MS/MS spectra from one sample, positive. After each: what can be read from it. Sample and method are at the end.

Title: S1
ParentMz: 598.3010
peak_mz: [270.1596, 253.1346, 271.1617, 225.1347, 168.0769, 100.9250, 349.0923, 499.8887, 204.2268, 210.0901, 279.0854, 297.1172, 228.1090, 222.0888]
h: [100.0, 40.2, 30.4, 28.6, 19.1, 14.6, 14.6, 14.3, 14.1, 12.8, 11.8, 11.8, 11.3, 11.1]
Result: C34H40N5O5+; most likely C34H39N5O5 as [M+H]+. No structure assigned. (p = 0.75). tR 4.1 min.
Peak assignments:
m/z 168.0769 C7H10N3O2+
m/z 210.0901 C14H12NO+
m/z 225.1347 C10H17N4O2+
m/z 228.1090 C8H14N5O3+
m/z 253.1346 C16H17N2O+
m/z 270.1596 C16H20N3O+
m/z 279.0854 C15H11N4O2+
m/z 297.1172 C12H17N4O5+
Structure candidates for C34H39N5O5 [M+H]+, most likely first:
CCC1(NC(=O)C2CC3c4cccc5[nH]cc(c45)CC3N(C)C2)OC2(O)C3CCCN3C(=O)C(Cc3ccccc3)N2C1=O (0.47)
not listed (0.53)

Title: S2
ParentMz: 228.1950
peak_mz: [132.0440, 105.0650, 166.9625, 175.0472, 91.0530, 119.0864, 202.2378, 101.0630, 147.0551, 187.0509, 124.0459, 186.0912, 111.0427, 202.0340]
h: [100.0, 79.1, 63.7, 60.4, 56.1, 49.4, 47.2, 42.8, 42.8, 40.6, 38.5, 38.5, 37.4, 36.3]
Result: Tentative composition C13H26NO2+. A better scan would help confirm this. Some main peaks are unassigned, so the spectrum may be mixed. tR 4.6 min.

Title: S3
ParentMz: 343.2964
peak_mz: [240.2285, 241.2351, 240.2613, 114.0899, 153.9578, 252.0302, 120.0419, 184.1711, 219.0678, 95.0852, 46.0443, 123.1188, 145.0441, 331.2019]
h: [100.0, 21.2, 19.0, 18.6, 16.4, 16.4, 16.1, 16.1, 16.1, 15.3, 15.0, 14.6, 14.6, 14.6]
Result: Tentative composition C19H39N2O3+. Some main peaks are unassigned, so the spectrum may be mixed. tR 4.7 min.

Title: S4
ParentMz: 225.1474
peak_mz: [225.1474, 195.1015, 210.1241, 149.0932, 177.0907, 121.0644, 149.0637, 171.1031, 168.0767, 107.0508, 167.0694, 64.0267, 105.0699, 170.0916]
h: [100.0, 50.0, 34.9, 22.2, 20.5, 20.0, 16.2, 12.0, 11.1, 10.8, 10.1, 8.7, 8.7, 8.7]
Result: Tentative composition C13H21O3+. A better scan would help confirm this. (p = 0.81). tR 4.7 min.
Peak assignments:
m/z 105.0699 C8H9+ (loss of C5H12O3)
m/z 121.0644 C8H9O+ (loss of C5H12O2)
m/z 167.0694 C9H11O3+ (loss of C4H10)
m/z 171.1031 C9H15O3+ (loss of C4H6)
m/z 177.0907 C11H13O2+ (loss of C2H8O)
m/z 195.1015 C11H15O3+ (loss of C2H6)
m/z 225.1474 C13H21O3+ precursor

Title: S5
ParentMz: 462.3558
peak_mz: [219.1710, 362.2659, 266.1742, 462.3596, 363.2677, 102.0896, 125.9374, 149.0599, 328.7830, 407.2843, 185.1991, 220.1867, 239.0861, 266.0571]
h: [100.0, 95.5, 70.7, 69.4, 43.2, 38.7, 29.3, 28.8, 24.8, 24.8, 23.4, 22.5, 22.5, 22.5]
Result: Tentative composition C28H48NO4+. A better scan would help confirm this. Some main peaks are unassigned, so the spectrum may be mixed. tR 4.7 min.

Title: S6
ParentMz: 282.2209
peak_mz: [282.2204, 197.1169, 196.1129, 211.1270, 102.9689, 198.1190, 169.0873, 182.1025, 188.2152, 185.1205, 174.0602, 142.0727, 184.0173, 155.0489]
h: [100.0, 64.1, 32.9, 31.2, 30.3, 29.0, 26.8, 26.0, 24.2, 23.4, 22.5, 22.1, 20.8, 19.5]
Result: Tentative composition C20H28N+. A better scan would help confirm this. Some main peaks are unassigned, so the spectrum may be mixed. tR 4.9 min.

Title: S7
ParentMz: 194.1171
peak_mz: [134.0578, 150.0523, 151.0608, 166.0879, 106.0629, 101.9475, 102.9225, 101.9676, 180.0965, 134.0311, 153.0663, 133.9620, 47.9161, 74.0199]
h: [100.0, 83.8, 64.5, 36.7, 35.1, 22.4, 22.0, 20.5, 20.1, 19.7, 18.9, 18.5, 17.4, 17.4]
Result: Tentatively Ethyl 4-(dimethylamino)benzoate, CCOC(=O)c1ccc(N(C)C)cc1 or a related isomer (C11H15NO2, [M+H]+). Some main peaks are unassigned, so the spectrum may be mixed. tR 5.1 min.

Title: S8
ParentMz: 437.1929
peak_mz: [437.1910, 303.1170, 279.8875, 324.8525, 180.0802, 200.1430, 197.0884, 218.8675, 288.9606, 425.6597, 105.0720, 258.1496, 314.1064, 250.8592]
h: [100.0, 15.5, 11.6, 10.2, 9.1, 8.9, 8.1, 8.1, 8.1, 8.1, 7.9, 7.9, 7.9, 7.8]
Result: Tentative composition C24H30NaO6+. Another ion of the same compound would help confirm this. tR 5.2 min.

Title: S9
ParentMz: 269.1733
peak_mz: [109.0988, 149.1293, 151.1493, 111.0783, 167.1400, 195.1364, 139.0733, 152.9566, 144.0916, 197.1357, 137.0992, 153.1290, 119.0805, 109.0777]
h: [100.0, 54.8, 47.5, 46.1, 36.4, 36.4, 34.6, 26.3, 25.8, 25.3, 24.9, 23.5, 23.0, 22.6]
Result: Tentative composition C15H25O4+. A better scan would help confirm this. Some main peaks are unassigned, so the spectrum may be mixed. tR 5.4 min.

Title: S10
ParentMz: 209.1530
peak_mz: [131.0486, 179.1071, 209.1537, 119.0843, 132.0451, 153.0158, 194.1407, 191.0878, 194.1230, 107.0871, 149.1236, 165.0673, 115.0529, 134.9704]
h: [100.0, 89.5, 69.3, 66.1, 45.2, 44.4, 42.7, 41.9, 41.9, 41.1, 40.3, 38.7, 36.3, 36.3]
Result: Tentative composition C13H21O2+. Some main peaks are unassigned, so the spectrum may be mixed. tR 5.4 min.

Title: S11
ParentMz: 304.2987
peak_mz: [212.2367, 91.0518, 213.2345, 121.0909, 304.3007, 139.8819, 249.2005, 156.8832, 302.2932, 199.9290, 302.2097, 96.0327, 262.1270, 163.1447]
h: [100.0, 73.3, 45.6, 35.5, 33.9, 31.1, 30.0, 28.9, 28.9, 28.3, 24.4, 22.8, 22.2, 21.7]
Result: Ion formula C21H38N+; adduct and structure open. Some main peaks are unassigned, so the spectrum may be mixed. tR 5.4 min.

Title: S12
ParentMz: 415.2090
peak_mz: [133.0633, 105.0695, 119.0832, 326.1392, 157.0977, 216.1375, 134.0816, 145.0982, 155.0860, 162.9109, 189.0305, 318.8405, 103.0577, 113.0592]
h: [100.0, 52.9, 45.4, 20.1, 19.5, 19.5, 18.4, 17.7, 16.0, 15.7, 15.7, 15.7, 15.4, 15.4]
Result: C22H32NaO6+; most likely C22H32O6 as [M+Na]+. No structure assigned. A better scan would help confirm this. (p = 0.75). tR 5.5 min.
Peak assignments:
m/z 105.0695 C8H9+
m/z 113.0592 C6H9O2+
m/z 155.0860 C12H11+
Structure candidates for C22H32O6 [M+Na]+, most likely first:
CC(=O)OCC(=CC(=O)O)CCC1C(C=O)=CC(O)C2C(C)(C)CCCC12C (0.24)
not listed (0.76)

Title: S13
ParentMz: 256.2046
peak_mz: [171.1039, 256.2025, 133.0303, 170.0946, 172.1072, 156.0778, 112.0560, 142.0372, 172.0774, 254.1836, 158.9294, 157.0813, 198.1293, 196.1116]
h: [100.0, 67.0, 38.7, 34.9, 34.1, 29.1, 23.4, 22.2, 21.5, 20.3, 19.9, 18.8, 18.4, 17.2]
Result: Tentative composition C18H26N+. A better scan would help confirm this. Some main peaks are unassigned, so the spectrum may be mixed. tR 5.6 min.

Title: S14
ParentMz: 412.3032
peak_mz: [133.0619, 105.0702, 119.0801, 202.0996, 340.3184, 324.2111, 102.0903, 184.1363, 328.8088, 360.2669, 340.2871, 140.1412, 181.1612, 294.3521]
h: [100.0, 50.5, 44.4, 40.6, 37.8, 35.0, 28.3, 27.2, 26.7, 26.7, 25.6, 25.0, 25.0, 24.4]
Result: Tentative composition C23H42NO5+. A better scan would help confirm this. Some main peaks are unassigned, so the spectrum may be mixed. tR 5.6 min.

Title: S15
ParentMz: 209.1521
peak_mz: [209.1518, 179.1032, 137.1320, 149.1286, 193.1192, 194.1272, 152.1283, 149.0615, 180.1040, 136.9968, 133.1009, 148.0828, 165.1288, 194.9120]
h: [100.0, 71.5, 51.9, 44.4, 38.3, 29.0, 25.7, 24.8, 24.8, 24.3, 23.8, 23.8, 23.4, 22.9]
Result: Tentative composition C13H21O2+. A better scan would help confirm this. Some main peaks are unassigned, so the spectrum may be mixed. tR 5.8 min.

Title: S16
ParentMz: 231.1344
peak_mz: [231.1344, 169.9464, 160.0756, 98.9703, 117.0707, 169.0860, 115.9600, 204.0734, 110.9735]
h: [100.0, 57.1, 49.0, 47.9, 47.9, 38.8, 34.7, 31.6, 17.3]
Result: Tentative composition C13H20NaO2+. Another ion of the same compound would help confirm this. Some main peaks are unassigned, so the spectrum may be mixed. tR 5.8 min.

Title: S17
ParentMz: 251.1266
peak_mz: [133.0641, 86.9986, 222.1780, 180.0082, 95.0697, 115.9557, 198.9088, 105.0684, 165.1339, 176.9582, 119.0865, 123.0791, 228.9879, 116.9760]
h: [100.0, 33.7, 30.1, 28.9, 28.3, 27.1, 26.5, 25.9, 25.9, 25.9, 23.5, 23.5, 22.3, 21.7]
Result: Tentative composition C14H19O4+. A better scan would help confirm this. Some main peaks are unassigned, so the spectrum may be mixed. tR 5.8 min.

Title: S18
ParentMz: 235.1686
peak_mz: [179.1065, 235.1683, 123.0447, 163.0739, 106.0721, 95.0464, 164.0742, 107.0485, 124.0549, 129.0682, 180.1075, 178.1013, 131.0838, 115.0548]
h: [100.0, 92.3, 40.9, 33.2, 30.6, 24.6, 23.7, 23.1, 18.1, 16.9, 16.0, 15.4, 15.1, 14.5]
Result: Ion formula C15H23O2+; adduct and structure open. tR 5.8 min.

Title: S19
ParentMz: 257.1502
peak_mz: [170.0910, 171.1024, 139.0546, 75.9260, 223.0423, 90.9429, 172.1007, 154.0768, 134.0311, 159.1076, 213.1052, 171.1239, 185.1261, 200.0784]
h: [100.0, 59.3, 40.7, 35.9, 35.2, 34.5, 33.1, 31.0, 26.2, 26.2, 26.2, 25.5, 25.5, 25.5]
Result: Ion formula C15H22NaO2+; adduct and structure open. Another ion of the same compound would help confirm this. Some main peaks are unassigned, so the spectrum may be mixed. tR 5.8 min.

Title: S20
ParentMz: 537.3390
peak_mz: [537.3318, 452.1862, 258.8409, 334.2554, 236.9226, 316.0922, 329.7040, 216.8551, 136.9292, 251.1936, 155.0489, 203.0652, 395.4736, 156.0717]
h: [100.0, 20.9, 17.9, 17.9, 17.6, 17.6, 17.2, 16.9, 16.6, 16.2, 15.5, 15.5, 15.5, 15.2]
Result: Tentative composition C28H50NaO8+. A better scan would help confirm this. Some main peaks are unassigned, so the spectrum may be mixed. tR 5.9 min.

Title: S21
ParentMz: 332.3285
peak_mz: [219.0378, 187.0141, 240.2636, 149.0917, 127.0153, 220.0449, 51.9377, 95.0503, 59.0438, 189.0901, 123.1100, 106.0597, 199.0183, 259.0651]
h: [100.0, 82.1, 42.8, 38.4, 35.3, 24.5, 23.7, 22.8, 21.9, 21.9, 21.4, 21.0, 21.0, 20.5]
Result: Tentative composition C23H42N+. A better scan would help confirm this. Some main peaks are unassigned, so the spectrum may be mixed. tR 5.9 min.

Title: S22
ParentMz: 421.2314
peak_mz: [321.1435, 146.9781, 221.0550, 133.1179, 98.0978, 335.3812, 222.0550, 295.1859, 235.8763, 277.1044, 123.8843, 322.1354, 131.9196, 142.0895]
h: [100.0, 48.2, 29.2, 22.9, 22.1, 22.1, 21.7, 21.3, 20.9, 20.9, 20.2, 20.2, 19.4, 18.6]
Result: [M+Na]+ of C18H39O7P; best candidate, uncertain: Tri(butoxyethyl)phosphate, CCCCOCCOP(=O)(OCCOCCCC)OCCOCCCC. Some main peaks are unassigned, so the spectrum may be mixed. tR 6.0 min.

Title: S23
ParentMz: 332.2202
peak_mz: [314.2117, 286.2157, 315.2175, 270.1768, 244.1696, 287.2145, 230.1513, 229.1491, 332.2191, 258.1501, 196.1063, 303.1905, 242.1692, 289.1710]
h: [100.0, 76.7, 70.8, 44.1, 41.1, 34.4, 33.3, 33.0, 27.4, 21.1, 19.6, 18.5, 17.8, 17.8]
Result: Tentative composition C20H30NO3+. Some main peaks are unassigned, so the spectrum may be mixed. tR 6.0 min.

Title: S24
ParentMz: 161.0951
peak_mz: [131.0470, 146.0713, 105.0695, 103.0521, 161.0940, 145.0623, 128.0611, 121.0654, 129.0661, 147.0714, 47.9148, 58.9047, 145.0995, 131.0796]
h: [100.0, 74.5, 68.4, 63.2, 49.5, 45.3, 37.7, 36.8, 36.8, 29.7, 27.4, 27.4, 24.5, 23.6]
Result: Tentative composition C11H13O+. A better scan would help confirm this. tR 6.0 min.

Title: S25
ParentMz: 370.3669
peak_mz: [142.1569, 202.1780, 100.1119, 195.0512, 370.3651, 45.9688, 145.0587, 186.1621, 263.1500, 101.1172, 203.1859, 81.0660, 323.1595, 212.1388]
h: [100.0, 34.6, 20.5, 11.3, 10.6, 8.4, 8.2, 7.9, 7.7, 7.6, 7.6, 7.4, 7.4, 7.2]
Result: Tentative composition C23H48NO2+. A better scan would help confirm this. (p = 0.78). tR 6.0 min.
Peak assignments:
m/z 100.1119 C6H14N+
m/z 142.1569 C9H20N+
m/z 202.1780 C11H24NO2+ (loss of C12H24)
m/z 370.3651 C23H48NO2+ precursor

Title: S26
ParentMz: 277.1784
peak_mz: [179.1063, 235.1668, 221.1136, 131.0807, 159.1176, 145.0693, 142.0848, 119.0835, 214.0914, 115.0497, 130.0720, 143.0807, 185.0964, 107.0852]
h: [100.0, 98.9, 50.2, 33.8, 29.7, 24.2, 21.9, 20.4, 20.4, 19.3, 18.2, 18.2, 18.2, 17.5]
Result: Tentative composition C17H25O3+. A better scan would help confirm this. Some main peaks are unassigned, so the spectrum may be mixed. tR 6.0 min.

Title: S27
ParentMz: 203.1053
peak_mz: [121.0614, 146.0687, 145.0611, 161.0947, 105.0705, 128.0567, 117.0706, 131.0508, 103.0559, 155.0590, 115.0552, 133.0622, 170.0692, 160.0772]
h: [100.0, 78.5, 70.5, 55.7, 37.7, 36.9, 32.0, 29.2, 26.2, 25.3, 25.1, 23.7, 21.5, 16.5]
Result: Tentative composition C13H15O2+. A better scan would help confirm this. Some main peaks are unassigned, so the spectrum may be mixed. tR 6.0 min.

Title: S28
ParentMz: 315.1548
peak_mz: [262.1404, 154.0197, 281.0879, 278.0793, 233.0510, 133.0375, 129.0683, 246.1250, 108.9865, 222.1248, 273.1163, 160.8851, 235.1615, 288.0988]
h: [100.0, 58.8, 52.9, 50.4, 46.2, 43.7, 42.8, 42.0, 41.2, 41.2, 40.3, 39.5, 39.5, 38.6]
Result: Tentative composition C17H24NaO4+. Another ion of the same compound would help confirm this. Some main peaks are unassigned, so the spectrum may be mixed. tR 6.0 min.

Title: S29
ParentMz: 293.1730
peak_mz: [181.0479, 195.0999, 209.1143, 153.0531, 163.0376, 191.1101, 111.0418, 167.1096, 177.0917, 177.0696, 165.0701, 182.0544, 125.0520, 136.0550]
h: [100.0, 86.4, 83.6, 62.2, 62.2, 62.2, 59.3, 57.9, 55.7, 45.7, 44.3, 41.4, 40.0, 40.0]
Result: Tentative composition C17H25O4+. A better scan would help confirm this. Some main peaks are unassigned, so the spectrum may be mixed. tR 6.0 min.

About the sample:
Mass spectrometer: maXis
Preparation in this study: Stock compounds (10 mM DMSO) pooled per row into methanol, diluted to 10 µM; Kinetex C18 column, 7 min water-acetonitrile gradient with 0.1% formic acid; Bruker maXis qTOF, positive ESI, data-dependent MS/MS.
Sample: extract: methanol; dose: 10 µM; run type: standard
Title: NIH Pharmacologically Active Library
Repository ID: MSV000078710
